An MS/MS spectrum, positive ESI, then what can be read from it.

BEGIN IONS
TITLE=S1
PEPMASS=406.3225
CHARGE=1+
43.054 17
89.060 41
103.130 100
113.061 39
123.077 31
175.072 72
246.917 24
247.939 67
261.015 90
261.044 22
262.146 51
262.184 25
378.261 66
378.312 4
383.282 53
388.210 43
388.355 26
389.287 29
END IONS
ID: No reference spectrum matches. No confident formula. Fragments with one fitting formula: 89.060 C4H9O2+, 43.054 C3H7+. Possible markers: 89.060 (polyethylene glycol unit). RT = 6137 s

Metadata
Species: Homo sapiens
Acquired on: 6545 Q-TOF LC/MS
Dose: 10 uL injection
Title: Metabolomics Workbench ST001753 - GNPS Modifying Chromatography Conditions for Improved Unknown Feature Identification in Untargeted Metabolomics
